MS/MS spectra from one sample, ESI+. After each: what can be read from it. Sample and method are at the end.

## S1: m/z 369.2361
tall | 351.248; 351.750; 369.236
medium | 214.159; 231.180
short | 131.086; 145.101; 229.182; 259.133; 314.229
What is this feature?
By mass alone: 145.101 C11H13+, 131.086 C10H11+. Elutes at 516 s.

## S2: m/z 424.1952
tall | 257.117 [C16H17O3+]; 271.133 [C17H19O3+]; 299.128 [C18H19O4+]; 317.139 [C18H21O5+]; 331.154 [C19H23O5+ (loss of C2H7NO3)]; 349.165 [C19H25O6+ (loss of C2H5NO2)]; 359.148; 377.160 [C20H25O7+ (loss of CH5NO)]; 391.171; 409.186
What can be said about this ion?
Best ion formula, uncertain: C21H30NO8+. Estimated probability 0.56. Elutes at 503 s.

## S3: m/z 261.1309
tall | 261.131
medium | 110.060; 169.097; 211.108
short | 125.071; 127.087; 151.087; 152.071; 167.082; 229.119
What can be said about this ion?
The ion is C10H22NaO6+. Another ion of the same compound would help confirm this. Elutes at 130 s.

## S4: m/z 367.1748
tall | 131.053; 367.174 [C19H27O7+ (precursor)]
medium | 103.058; 215.107 [C14H15O2+]; 229.122 [C15H17O2+]; 257.117 [C16H17O3+]; 275.129 [C16H19O4+ (loss of C3H8O3)]; 289.144 [C17H21O4+ (loss of C2H6O3)]; 317.139 [C18H21O5+ (loss of CH6O2)]; 335.150 [C18H23O6+ (loss of CH4O)]
What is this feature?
C19H27O7+; most likely C19H26O7 as [M+H]+. No structure assigned. Estimated probability 0.91. Elutes at 471 s.

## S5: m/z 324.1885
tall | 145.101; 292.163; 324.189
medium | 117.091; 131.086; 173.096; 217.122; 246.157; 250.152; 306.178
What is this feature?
Best ion formula, uncertain: C18H27O5+. What was isolated is the M+1 isotope of that ion. Estimated probability 0.64. Elutes at 606 s.

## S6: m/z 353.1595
tall | 173.096 [C12H13O+]; 215.107 [C14H15O2+]; 229.122 [C15H17O2+]; 233.117; 243.100; 275.127; 303.123 [C17H19O5+ (loss of CH6O2)]; 321.134 [C17H21O6+ (loss of CH4O)]; 335.148; 353.159 [C18H25O7+ (precursor)]
Annotation?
C18H25O7+; most likely C18H24O7 as [M+H]+. No structure assigned. Estimated probability 0.89. Elutes at 398 s.

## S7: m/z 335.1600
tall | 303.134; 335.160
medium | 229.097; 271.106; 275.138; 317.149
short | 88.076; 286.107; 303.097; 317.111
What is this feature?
Best ion formula, uncertain: C17H23N2O5+. Another ion of the same compound would help confirm this. Elutes at 233 s.

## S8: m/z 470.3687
tall | 89.060 [C4H9O2+]; 107.086 [C8H11+]; 109.065 [C7H9O+]; 119.086 [C9H11+]; 133.086 [C6H13O3+]; 421.228
medium | 93.070 [C7H9+]; 95.086 [C7H11+]; 133.101 [C10H13+]; 389.200
What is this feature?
[M+NH4]+ of C23H48O8; best candidate, uncertain: CCCCCCCCCOCCOCCOCCOCCOCCOCCOCCO. Class: Organooxygen compounds. A better scan would help confirm this. Estimated probability 0.55. Elutes at 601 s.
Chance of each structure for C23H48O8 [M+NH4]+: CCCCCCCCCOCCOCCOCCOCCOCCOCCOCCO 55%; other 45%

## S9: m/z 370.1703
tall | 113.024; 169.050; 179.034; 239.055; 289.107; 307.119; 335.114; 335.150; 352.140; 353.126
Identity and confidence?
Best ion formula, uncertain: C14H28NO10+. A better scan would help confirm this. Much of the strong signal is not assigned to this ion. Elutes at 222 s.

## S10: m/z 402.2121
tall | 233.117; 247.132; 261.112; 275.128; 293.138 [C16H21O5+]; 303.123 [C17H19O5+ (loss of C2H13NO3)]; 307.154 [C17H23O5+ (loss of C2H9NO3)]; 321.133 [C17H21O6+ (loss of C2H11NO2)]; 335.149 [C18H23O6+ (loss of CH9NO2)]; 353.159 [C18H25O7+ (loss of CH7NO)]
Best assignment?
C19H32NO8+; most likely C19H28O8 as [M+NH4]+. No structure assigned. Estimated probability 0.97. Elutes at 501 s.

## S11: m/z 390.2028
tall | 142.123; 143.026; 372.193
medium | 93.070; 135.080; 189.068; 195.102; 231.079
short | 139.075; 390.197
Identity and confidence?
Mass differences fit H2O to 372.193. By mass alone: 142.123 C8H16NO+, 135.080 C9H11O+, 93.070 C7H9+. Elutes at 413 s.

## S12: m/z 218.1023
tall | 84.045 [C4H6NO+]; 126.055 [C6H8NO2+ (loss of C3H8O3)]; 190.050
medium | 98.061 [C5H8NO+]; 111.044 [C6H7O2+]; 138.055 [C7H8NO2+ (loss of C2H8O3)]; 140.071 [C7H10NO2+ (loss of C2H6O3)]; 158.081 [C7H12NO3+ (loss of C2H4O2)]; 168.066 [C8H10NO3+ (loss of CH6O2)]; 172.133
Best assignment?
The ion is C9H16NO5+. Estimated probability 1.00. Elutes at 113 s.

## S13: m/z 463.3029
tall | 463.305 [C25H44NaO6+ (precursor)]
medium | 89.060; 133.086
short | 81.070 [C6H9+]; 93.070 [C7H9+]; 95.086 [C7H11+]; 107.086 [C8H11+]; 109.102 [C8H13+]; 119.086 [C9H11+]; 121.101 [C9H13+]
What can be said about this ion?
C25H44NaO6+; most likely C25H44O6 as [M+Na]+. No structure assigned. Another ion of the same compound would help confirm this. Estimated probability 0.83. Elutes at 642 s.

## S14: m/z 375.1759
tall | 375.176 [C16H27N2O8+ (precursor)]
medium | 316.127 [C13H20N2O7+•]; 331.150 [C14H23N2O7+ (loss of C2H4O)]
short | 244.105; 256.105 [C11H16N2O5+•]; 257.113; 310.116 [C14H18N2O6+•]; 311.127; 342.143 [C15H22N2O7+•]; 360.153 [C15H24N2O8+•]
What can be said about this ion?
C16H27N2O8+; most likely C16H26N2O8 as [M+H]+. No structure assigned. Estimated probability 0.88. Elutes at 92 s.

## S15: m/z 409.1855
tall | 145.101 [C11H13+]; 231.180; 257.117; 271.133 [C17H19O3+]; 299.128 [C18H19O4+]; 331.154 [C19H23O5+ (loss of C2H6O3)]; 342.242; 351.248; 369.236; 391.231
What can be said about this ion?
C21H29O8+; most likely C21H28O8 as [M+H]+. No structure assigned. Estimated probability 0.97. Elutes at 479 s.

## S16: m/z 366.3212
tall | 89.060; 133.086; 195.123 [C8H19O5+]; 349.295 [C19H41O5+ (loss of NH3)]
medium | 85.102 [C6H13+]; 177.112
short | 107.071 [C4H11O3+]; 107.086 [C8H11+]; 151.097 [C6H15O4+]; 167.107 [C10H15O2+]
What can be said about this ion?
[M+NH4]+ of C19H40O5; a weak lead is 2-[2-[2-(2-undecoxyethoxy)ethoxy]ethoxy]ethanol, CCCCCCCCCCCOCCOCCOCCOCCO or something close to it. Estimated probability 0.51. Elutes at 639 s.
Chance of each structure for C19H40O5 [M+NH4]+: 2-[2-[2-(2-undecoxyethoxy)ethoxy]ethoxy]ethanol, CCCCCCCCCCCOCCOCCOCCOCCO 27%; other 73%

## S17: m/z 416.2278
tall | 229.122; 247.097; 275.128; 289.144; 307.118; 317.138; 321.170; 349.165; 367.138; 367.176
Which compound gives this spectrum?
C20H34NO8+; most likely C20H30O8 as [M+NH4]+. No structure assigned. Elutes at 490 s.

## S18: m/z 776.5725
tall | 89.060 [C4H9O2+]; 133.086 [C6H13O3+]
medium | 87.044 [C4H7O2+]; 177.113 [C8H17O4+]; 184.074
short | 91.055 [C7H7+]; 95.050 [C6H7O+]; 115.039 [C5H7O3+]; 530.347; 591.353
Identity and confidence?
Best ion formula, uncertain: C38H82NO14+. Class: Organooxygen compounds. Estimated probability 0.50. Elutes at 630 s.
Chance of each structure for C38H78O14 [M+NH4]+: CCCCCCCCCCCCOCCOCCOCCOCCOCCOCCOCCOCCOCCOCCOCCOCCOCCO 42%; other 58%

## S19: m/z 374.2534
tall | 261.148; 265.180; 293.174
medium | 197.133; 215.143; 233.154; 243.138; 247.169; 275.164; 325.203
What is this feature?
C19H36NO6+; most likely C19H32O6 as [M+NH4]+. No structure assigned. Elutes at 613 s.

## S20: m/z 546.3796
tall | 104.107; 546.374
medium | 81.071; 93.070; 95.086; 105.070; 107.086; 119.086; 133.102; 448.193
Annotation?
By mass alone: 133.102 C10H13+, 119.086 C9H11+, 107.086 C8H11+, 105.070 C8H9+, 104.107 C5H14NO+, 95.086 C7H11+, 93.070 C7H9+. Elutes at 603 s.

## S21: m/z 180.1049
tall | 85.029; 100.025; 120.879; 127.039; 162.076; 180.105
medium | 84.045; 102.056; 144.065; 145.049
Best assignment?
Unassigned. Elutes at 36 s.

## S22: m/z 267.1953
tall | 95.086 [C7H11+]; 119.086 [C9H11+]; 123.044 [C7H7O2+]; 133.101 [C10H13+]; 147.117 [C11H15+]; 161.132 [C12H17+]; 179.143 [C12H19O+ (loss of C4H8O2)]; 189.128 [C13H17O+ (loss of C3H10O2)]; 235.133; 235.170 [C15H23O2+ (loss of CH4O)]
What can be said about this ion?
The ion is C16H27O3+. Estimated probability 1.00. Elutes at 595 s.

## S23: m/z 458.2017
tall | 243.102 [C15H15O3+]; 271.097; 289.107; 303.123; 331.117; 349.128 [C18H21O7+]; 363.143; 391.137; 391.176; 409.143
Best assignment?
C21H32NO10+; most likely C21H28O10 as [M+NH4]+. No structure assigned. Estimated probability 0.99. Elutes at 450 s.

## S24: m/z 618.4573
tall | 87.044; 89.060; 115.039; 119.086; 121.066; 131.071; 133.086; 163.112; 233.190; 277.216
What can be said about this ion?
Candidate ion formulas, none certain: C33H64NO9+ (score 0.68, explains 82%). If C33H64NO9+: assigned ions: 233.190 C16H25O+, 163.112 C11H15O+, 131.071 C6H11O3+, 121.066 C8H9O+, 119.086 C9H11+, 115.039 C5H7O3+, 87.044 C4H7O2+. Elutes at 650 s.

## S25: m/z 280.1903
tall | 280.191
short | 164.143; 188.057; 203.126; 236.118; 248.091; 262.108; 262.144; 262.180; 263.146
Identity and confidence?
Best ion formula, uncertain: C16H26NO3+. This spectrum alone may not be enough to confirm it. Elutes at 168 s.

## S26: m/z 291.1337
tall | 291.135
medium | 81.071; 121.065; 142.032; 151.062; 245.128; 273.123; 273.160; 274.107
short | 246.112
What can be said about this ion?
C15H19N2O4+; most likely C15H18N2O4 as [M+H]+. No structure assigned. Elutes at 197 s.

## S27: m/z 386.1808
tall | 231.102; 249.112; 259.097 [C15H15O4+]; 277.107 [C15H17O5+]; 291.123 [C16H19O5+ (loss of C2H9NO3)]; 309.133 [C16H21O6+ (loss of C2H7NO2)]; 319.117; 319.154; 337.128; 337.165
Best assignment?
C18H28NO8+; most likely C18H24O8 as [M+NH4]+. No structure assigned. Estimated probability 0.98. Elutes at 463 s.

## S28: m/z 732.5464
tall | 89.060 [C4H9O2+]; 133.086 [C6H13O3+]
medium | 87.045 [C4H7O2+]; 177.113 [C8H17O4+]; 184.074; 530.348; 547.334 [C24H51O13+]; 566.324; 568.326
short | 532.364
Identity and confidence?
[M+NH4]+ of C36H74O13; a weak lead is CCCCCCCCCCCCOCCOCCOCCOCCOCCOCCOCCOCCOCCOCCOCCOCCO or something close to it. Class: Organooxygen compounds. Estimated probability 0.55. Elutes at 631 s.
Chance of each structure for C36H74O13 [M+NH4]+: CCCCCCCCCCCCOCCOCCOCCOCCOCCOCCOCCOCCOCCOCCOCCOCCO 55%; CCCCCCCCCCCCC(O)COCCOCCOCCOCCOCCOCCOCCOCCOCCOCCOCCO 3%; other 42%

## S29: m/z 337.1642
tall | 185.096 [C13H13O+]; 199.112 [C14H15O+]; 203.106 [C13H15O2+]; 217.122; 227.106; 245.117 [C15H17O3+ (loss of C3H8O3)]; 259.133; 277.144 [C16H21O4+ (loss of C2H4O2)]; 305.138 [C17H21O5+ (loss of CH4O)]; 337.164 [C18H25O6+ (precursor)]
What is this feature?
C18H25O6+; most likely C18H24O6 as [M+H]+. No structure assigned. Estimated probability 0.86. Elutes at 496 s.

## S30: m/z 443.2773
tall | 81.070 [C6H9+]; 89.060 [C4H9O2+]; 93.070 [C7H9+]; 95.086 [C7H11+]; 107.086 [C8H11+]; 119.086 [C9H11+]; 133.101 [C10H13+]; 145.122 [C8H17O2+]
medium | 105.070 [C8H9+]; 121.101 [C9H13+]
Which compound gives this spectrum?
C20H44O8P+; most likely C20H43O8P as [M+H]+. No structure assigned. Class: Organic phosphoric acids and derivatives. A better scan would help confirm this. Estimated probability 0.89. Elutes at 624 s.
Chance of each structure for C20H43O8P [M+H]+: CCCCOCCOCCOP(=O)(OCCOCCCC)OCCOCCCC (in silico) 7%; CCCCOCCOCCOP(=O)(OCCCC)OCCOCCOCCCC (in silico) 7%; other 86%

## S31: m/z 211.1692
tall | 95.086 [C7H11+]; 98.985; 109.102 [C8H13+]; 127.076 [C7H11O2+ (loss of C6H12)]; 211.170 [C13H23O2+ (precursor)]
medium | 81.070 [C6H9+]; 123.117 [C9H15+ (loss of C4H8O2)]; 133.101 [C10H13+ (loss of C3H10O2)]; 137.096 [C9H13O+ (loss of C4H10O)]; 169.101
What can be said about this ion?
C13H23O2+; most likely C13H22O2 as [M+H]+. No structure assigned. Estimated probability 0.89. Elutes at 609 s.

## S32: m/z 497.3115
tall | 109.102 [C8H13+]
medium | 81.071 [C6H9+]; 93.070 [C7H9+]; 95.050 [C6H7O+]; 105.070 [C8H9+]; 107.086 [C8H11+]; 109.065 [C7H9O+]; 119.086 [C9H11+]; 121.102 [C9H13+]; 159.117 [C12H15+]
What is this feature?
C27H45O8+; most likely C27H44O8 as [M+H]+. No structure assigned. Estimated probability 0.83. Elutes at 580 s.

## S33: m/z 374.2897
tall | 95.086 [C7H11+]; 237.221 [C16H29O+]; 265.216 [C17H29O2+]; 293.211; 311.221
medium | 81.070 [C6H9+]; 109.102 [C8H13+]; 247.206 [C17H27O+]; 275.200; 325.242
Which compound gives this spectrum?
C20H40NO5+; most likely C20H36O5 as [M+NH4]+. No structure assigned. Estimated probability 0.96. Elutes at 648 s.

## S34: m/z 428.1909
tall | 273.112; 301.143 [C18H21O4+]; 315.159 [C19H23O4+]; 319.118 [C17H19O6+]; 333.133; 333.170 [C19H25O5+ (loss of CH5NO4)]; 361.164; 379.138; 379.176; 393.191
Annotation?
C20H30NO9+; most likely C20H26O9 as [M+NH4]+. No structure assigned. Estimated probability 0.98. Elutes at 452 s.

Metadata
Source given for the study: environmental samples
MS platform: Q Exactive
Preparation in this study: Seawater dissolved organic matter extracted by solid-phase extraction on PPL cartridges; analysed by LC-MS on a Q Exactive.
Sample: setting: California Current Ecosystem, open ocean; extract: solid-phase extraction, PPL cartridge; material: seawater dissolved organic matter
Title: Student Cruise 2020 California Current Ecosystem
